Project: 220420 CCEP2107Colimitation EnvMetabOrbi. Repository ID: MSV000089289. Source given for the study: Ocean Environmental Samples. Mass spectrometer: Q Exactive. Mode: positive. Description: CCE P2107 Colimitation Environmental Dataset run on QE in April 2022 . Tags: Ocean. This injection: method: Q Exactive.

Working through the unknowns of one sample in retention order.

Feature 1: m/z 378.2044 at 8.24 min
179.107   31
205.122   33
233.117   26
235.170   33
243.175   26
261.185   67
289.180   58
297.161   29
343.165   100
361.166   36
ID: Best ion formula, uncertain: C18H33ClNO5+.
Annotated peaks: m/z 297.161 C17H26ClO2+ (loss of CH7NO3); m/z 261.185 C17H25O2+; m/z 243.175 C17H23O+; m/z 235.170 C15H23O2+; m/z 205.122 C13H17O2+; m/z 179.107 C11H15O2+

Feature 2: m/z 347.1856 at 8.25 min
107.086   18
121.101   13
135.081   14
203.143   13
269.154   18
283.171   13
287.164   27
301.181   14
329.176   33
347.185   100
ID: Composition C20H27O5+; not identified further. A better scan would help confirm this.
Annotated peaks: m/z 347.185 precursor; m/z 329.176 C20H25O4+ (loss of H2O); m/z 301.181 C19H25O3+ (loss of CH2O2); m/z 287.164 C18H23O3+ (loss of C2H4O2); m/z 269.154 C18H21O2+ (loss of C2H6O3); m/z 203.143 C14H19O+; m/z 135.081 C9H11O+; m/z 121.101 C9H13+; m/z 107.086 C8H11+

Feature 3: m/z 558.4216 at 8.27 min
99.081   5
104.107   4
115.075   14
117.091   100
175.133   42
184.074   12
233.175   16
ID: Tentatively PPG (9), CC(O)COC(C)COC(C)COC(C)COC(C)COC(C)COC(C)COC(C)COC(C)CO (C27H56O10, [M+NH4]+).
Annotated peaks: m/z 233.175 C12H25O4+; m/z 184.074 C9H12O4+•; m/z 175.133 C9H19O3+; m/z 117.091 C6H13O2+; m/z 115.075 C6H11O2+; m/z 99.081 C6H11O+
Possible structures for C27H56O10 [M+NH4]+ (probability): 0.65 PPG (9), CC(O)COC(C)COC(C)COC(C)COC(C)COC(C)COC(C)COC(C)COC(C)CO; 0.35 none of these

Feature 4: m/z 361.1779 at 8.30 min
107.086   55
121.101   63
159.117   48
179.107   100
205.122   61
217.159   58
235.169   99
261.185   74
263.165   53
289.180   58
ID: Best ion formula, uncertain: C18H30ClO5+. Another ion of the same compound would help confirm this.
Annotated peaks: m/z 289.180 C18H25O3+ (loss of H5ClO2); m/z 263.165 C16H23O3+ (loss of C2H7ClO2); m/z 261.185 C17H25O2+ (loss of CH5ClO3); m/z 235.169 C15H23O2+; m/z 217.159 C15H21O+; m/z 179.107 C11H15O2+; m/z 159.117 C12H15+; m/z 121.101 C9H13+; m/z 107.086 C8H11+

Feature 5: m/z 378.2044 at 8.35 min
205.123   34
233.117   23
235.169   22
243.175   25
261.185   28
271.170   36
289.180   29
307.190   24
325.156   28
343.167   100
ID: Best ion formula, uncertain: C18H33ClNO5+.
Annotated peaks: m/z 343.167 C18H28ClO4+ (loss of H2O + NH3); m/z 325.156 C18H26ClO3+ (loss of 2 H2O + NH3); m/z 261.185 C17H25O2+; m/z 243.175 C17H23O+; m/z 235.169 C15H23O2+; m/z 205.123 C13H17O2+

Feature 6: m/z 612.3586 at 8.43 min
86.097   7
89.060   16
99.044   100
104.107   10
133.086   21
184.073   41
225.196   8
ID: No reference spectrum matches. No confident formula. By mass alone: 133.086 C6H13O3+, 104.107 C5H14NO+, 99.044 C5H7O2+, 89.060 C4H9O2+, 86.097 C5H12N+.

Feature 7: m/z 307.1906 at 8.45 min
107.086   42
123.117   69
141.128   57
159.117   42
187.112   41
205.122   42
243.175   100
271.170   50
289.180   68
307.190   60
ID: Composition C18H27O4+; not identified further. A better scan would help confirm this.
Annotated peaks: m/z 307.190 precursor; m/z 289.180 C18H25O3+ (loss of H2O); m/z 271.170 C18H23O2+ (loss of 2 H2O); m/z 243.175 C17H23O+ (loss of CH2O2 + H2O); m/z 205.122 C13H17O2+; m/z 187.112 C13H15O+; m/z 159.117 C12H15+; m/z 141.128 C9H17O+; m/z 123.117 C9H15+; m/z 107.086 C8H11+

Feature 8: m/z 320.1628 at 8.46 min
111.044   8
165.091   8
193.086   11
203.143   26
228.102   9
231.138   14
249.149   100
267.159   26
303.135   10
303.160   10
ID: Best ion formula, uncertain: C15H27ClNO4+.
Annotated peaks: m/z 203.143 C14H19O+; m/z 165.091 C10H13O2+; m/z 111.044 C6H7O2+

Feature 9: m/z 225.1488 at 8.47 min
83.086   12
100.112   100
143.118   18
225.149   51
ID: Composition C13H21O3+; not identified further. A better scan would help confirm this.

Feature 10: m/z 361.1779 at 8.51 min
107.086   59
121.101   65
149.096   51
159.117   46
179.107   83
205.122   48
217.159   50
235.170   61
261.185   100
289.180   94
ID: Best ion formula, uncertain: C18H30ClO5+. Another ion of the same compound would help confirm this.
Annotated peaks: m/z 289.180 C18H25O3+ (loss of H5ClO2); m/z 261.185 C17H25O2+ (loss of CH5ClO3); m/z 235.170 C15H23O2+; m/z 217.159 C15H21O+; m/z 179.107 C11H15O2+; m/z 159.117 C12H15+; m/z 149.096 C10H13O+; m/z 121.101 C9H13+; m/z 107.086 C8H11+

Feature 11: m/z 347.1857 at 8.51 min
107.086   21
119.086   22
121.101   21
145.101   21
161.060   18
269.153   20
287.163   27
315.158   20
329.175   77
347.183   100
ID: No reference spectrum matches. No confident formula. Losses from the precursor: H2O to 329.175, C2H4O2 to 287.163. By mass alone: 145.101 C11H13+, 121.101 C9H13+, 119.086 C9H11+, 107.086 C8H11+.

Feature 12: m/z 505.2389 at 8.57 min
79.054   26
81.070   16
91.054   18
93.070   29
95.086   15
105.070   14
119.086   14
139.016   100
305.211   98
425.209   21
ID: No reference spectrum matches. No confident formula. By mass alone: 119.086 C9H11+, 105.070 C8H9+, 95.086 C7H11+, 93.070 C7H9+, 91.054 C7H7+, 81.070 C6H9+, 79.054 C6H7+.

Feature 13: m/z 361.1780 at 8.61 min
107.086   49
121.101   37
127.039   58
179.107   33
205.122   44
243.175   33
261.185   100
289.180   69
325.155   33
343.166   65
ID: Best ion formula, uncertain: C18H30ClO5+. Another ion of the same compound would help confirm this.
Annotated peaks: m/z 289.180 C18H25O3+ (loss of H5ClO2); m/z 261.185 C17H25O2+ (loss of CH5ClO3); m/z 243.175 C17H23O+; m/z 179.107 C11H15O2+; m/z 127.039 C6H7O3+; m/z 121.101 C9H13+; m/z 107.086 C8H11+

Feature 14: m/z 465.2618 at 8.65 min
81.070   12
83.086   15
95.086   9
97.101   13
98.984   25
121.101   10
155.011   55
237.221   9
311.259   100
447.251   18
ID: Best ion formula, uncertain: C22H42O8P+.
Annotated peaks: m/z 447.251 C22H40O7P+ (loss of H2O); m/z 311.259 C19H35O3+; m/z 237.221 C16H29O+; m/z 155.011 C3H8O5P+; m/z 121.101 C9H13+; m/z 98.984 H4O4P+; m/z 97.101 C7H13+; m/z 95.086 C7H11+; m/z 83.086 C6H11+; m/z 81.070 C6H9+

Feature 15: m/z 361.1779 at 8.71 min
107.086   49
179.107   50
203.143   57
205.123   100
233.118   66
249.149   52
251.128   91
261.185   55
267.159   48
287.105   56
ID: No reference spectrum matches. Ranked ion formulas (unconfirmed): C17H30O6P+ (92% of fragment height). By mass alone: 107.086 C8H11+.

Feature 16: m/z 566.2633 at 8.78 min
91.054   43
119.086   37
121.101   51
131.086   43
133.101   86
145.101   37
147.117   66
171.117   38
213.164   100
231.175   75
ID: A weak lead: SQMG 16:4, C25H40O11S, [M+NH4]+.
Annotated peaks: m/z 231.175 C16H23O+; m/z 213.164 C16H21+; m/z 171.117 C13H15+; m/z 147.117 C11H15+; m/z 145.101 C11H13+; m/z 133.101 C10H13+; m/z 131.086 C10H11+; m/z 121.101 C9H13+; m/z 119.086 C9H11+; m/z 91.054 C7H7+

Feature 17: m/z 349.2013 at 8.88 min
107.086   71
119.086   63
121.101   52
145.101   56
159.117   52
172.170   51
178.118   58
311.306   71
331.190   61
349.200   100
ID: Likely formula C20H28O5 ([M+H]+, ion C20H29O5+).
Annotated peaks: m/z 349.200 precursor; m/z 331.190 C20H27O4+ (loss of H2O); m/z 159.117 C12H15+; m/z 145.101 C11H13+; m/z 121.101 C9H13+; m/z 119.086 C9H11+; m/z 107.086 C8H11+

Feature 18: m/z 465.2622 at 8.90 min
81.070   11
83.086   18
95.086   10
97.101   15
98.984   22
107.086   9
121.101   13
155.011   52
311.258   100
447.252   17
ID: Best ion formula, uncertain: C22H42O8P+.
Annotated peaks: m/z 447.252 C22H40O7P+ (loss of H2O); m/z 311.258 C19H35O3+; m/z 155.011 C3H8O5P+; m/z 121.101 C9H13+; m/z 107.086 C8H11+; m/z 98.984 H4O4P+; m/z 97.101 C7H13+; m/z 95.086 C7H11+; m/z 83.086 C6H11+; m/z 81.070 C6H9+

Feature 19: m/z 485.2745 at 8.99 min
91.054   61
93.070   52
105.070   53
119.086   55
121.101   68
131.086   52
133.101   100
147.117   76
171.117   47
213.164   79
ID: A weak lead: MGMG 16:4, C25H40O9, [M+H]+.
Annotated peaks: m/z 213.164 C16H21+; m/z 171.117 C13H15+; m/z 147.117 C11H15+; m/z 133.101 C10H13+; m/z 131.086 C10H11+; m/z 121.101 C9H13+; m/z 119.086 C9H11+; m/z 105.070 C8H9+; m/z 93.070 C7H9+; m/z 91.054 C7H7+

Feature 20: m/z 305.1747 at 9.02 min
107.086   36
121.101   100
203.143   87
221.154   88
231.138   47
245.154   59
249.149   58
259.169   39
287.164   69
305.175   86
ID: [M+H]+ of C18H24O4; a weak lead is C=C1CCC(C2CC(=O)OC2=O)C(=O)CCC2C1CC2(C)C or something close to it.
Annotated peaks: m/z 305.175 precursor; m/z 287.164 C18H23O3+ (loss of H2O); m/z 259.169 C17H23O2+ (loss of CH2O2); m/z 249.149 C15H21O3+ (loss of C3H4O); m/z 245.154 C16H21O2+ (loss of C2H4O2); m/z 231.138 C15H19O2+ (loss of C3H6O2); m/z 221.154 C14H21O2+ (loss of C4H4O2); m/z 203.143 C14H19O+; m/z 121.101 C9H13+; m/z 107.086 C8H11+
Possible structures for C18H24O4 [M+H]+ (probability): 0.11 C=C1CCC(C2CC(=O)OC2=O)C(=O)CCC2C1CC2(C)C; 0.89 none of these

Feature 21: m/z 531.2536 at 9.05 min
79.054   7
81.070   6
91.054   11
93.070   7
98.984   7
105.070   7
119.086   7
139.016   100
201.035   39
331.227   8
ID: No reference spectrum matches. No confident formula. By mass alone: 119.086 C9H11+, 105.070 C8H9+, 93.070 C7H9+, 91.054 C7H7+, 81.070 C6H9+, 79.054 C6H7+.

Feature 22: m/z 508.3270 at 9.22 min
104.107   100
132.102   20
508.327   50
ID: Likely CCC=CCC=CCC=CCC=CCC=CCC(=O)OCC(O)COC(OCC[N+](C)(C)C)C(=O)[O-] or a close isomer (C28H45NO7, [M+H]+).
Annotated peaks: m/z 508.327 precursor; m/z 132.102 C6H14NO2+; m/z 104.107 C5H14NO+
Possible structures for C28H45NO7 [M+H]+ (probability): 0.71 CCC=CCC=CCC=CCC=CCC=CCC(=O)OCC(O)COC(OCC[N+](C)(C)C)C(=O)[O-]; 0.29 none of these

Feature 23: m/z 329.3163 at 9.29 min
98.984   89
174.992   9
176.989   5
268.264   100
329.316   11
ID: [M+H]+ of C19H40N2O2; a weak lead is N,N-dimethyl-3-(tetradecanoylamino)propan-1-amine oxide, CCCCCCCCCCCCCC(=O)NCCC[N+](C)(C)[O-] or something close to it. Likely class: Fatty Acyls.
Annotated peaks: m/z 329.316 precursor; m/z 268.264 C17H34NO+ (loss of C2H7NO)
Possible structures for C19H40N2O2 [M+H]+ (probability): 0.57 N,N-dimethyl-3-(tetradecanoylamino)propan-1-amine oxide, CCCCCCCCCCCCCC(=O)NCCC[N+](C)(C)[O-]; 0.43 none of these

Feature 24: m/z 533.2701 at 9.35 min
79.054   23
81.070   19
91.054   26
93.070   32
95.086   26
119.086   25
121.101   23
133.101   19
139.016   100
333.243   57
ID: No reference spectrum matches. Ranked ion formulas (unconfirmed): C26H46O7PS+ (100% of fragment height). By mass alone: 133.101 C10H13+, 121.101 C9H13+, 119.086 C9H11+, 95.086 C7H11+, 93.070 C7H9+, 91.054 C7H7+, 81.070 C6H9+, 79.054 C6H7+.

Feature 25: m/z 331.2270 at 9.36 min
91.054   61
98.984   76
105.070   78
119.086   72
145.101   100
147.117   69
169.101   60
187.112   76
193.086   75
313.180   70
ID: A weak lead: FA 20:6;O methyl ester, C21H30O3, [M+H]+.
Annotated peaks: m/z 193.086 C11H13O3+; m/z 187.112 C13H15O+; m/z 169.101 C13H13+; m/z 147.117 C11H15+; m/z 145.101 C11H13+; m/z 119.086 C9H11+; m/z 105.070 C8H9+; m/z 91.054 C7H7+

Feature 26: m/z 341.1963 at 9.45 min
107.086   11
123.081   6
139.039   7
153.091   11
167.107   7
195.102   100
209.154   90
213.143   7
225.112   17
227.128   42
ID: Likely formula C18H28O6 ([M+H]+, ion C18H29O6+).
Annotated peaks: m/z 227.128 C12H19O4+; m/z 225.112 C12H17O4+; m/z 209.154 C13H21O2+; m/z 195.102 C11H15O3+; m/z 167.107 C10H15O2+; m/z 153.091 C9H13O2+; m/z 139.039 C7H7O3+; m/z 123.081 C8H11O+; m/z 107.086 C8H11+

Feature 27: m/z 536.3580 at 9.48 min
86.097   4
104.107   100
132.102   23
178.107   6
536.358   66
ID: Likely LDGCC 20:5, CCC=CCC=CCC=CCC=CCC=CCCCC(=O)OCC(O)COC(OCC[N+](C)(C)C)C(=O)[O-] or a close isomer (C30H49NO7, [M+H]+). A better scan would help confirm this.
Annotated peaks: m/z 536.358 precursor; m/z 178.107 C7H16NO4+; m/z 132.102 C6H14NO2+; m/z 104.107 C5H14NO+; m/z 86.097 C5H12N+
Possible structures for C30H49NO7 [M+H]+ (probability): 0.23 LDGCC 20:5, CCC=CCC=CCC=CCC=CCC=CCCCC(=O)OCC(O)COC(OCC[N+](C)(C)C)C(=O)[O-]; 0.77 none of these

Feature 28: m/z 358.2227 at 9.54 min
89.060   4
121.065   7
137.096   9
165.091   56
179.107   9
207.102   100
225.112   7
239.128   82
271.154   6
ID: Likely formula C18H28O6 ([M+NH4]+, ion C18H32NO6+).
Annotated peaks: m/z 271.154 C14H23O5+ (loss of C4H9NO); m/z 239.128 C13H19O4+; m/z 225.112 C12H17O4+; m/z 179.107 C11H15O2+; m/z 165.091 C10H13O2+; m/z 137.096 C9H13O+; m/z 121.065 C8H9O+; m/z 89.060 C4H9O2+

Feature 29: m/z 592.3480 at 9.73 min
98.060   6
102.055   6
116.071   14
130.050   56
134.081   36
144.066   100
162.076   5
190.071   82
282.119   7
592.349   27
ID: Best ion formula, uncertain: C32H50NO9+. A better scan would help confirm this.
Annotated peaks: m/z 592.349 precursor; m/z 282.119 C10H20NO8+; m/z 190.071 C7H12NO5+; m/z 162.076 C6H12NO4+; m/z 144.066 C6H10NO3+; m/z 134.081 C5H12NO3+; m/z 130.050 C5H8NO3+; m/z 116.071 C5H10NO2+; m/z 102.055 C4H8NO2+; m/z 98.060 C5H8NO+

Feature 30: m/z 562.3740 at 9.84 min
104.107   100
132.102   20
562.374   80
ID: [M+H]+ of C32H51NO7; a weak lead is LDGCC 22:6, CCC=CCC=CCC=CCC=CCC=CCC=CCCC(=O)OCC(O)COC(OCC[N+](C)(C)C)C(=O)[O-] or something close to it.
Annotated peaks: m/z 562.374 precursor; m/z 132.102 C6H14NO2+; m/z 104.107 C5H14NO+
Possible structures for C32H51NO7 [M+H]+ (probability): 0.67 LDGCC 22:6, CCC=CCC=CCC=CCC=CCC=CCC=CCCC(=O)OCC(O)COC(OCC[N+](C)(C)C)C(=O)[O-]; 0.03 CCC=CCC=CCC=CCC=CCC=CCC=CCCC(=O)OC(CO)COC(OCC[N+](C)(C)C)C(=O)[O-] (in silico); 0.30 none of these
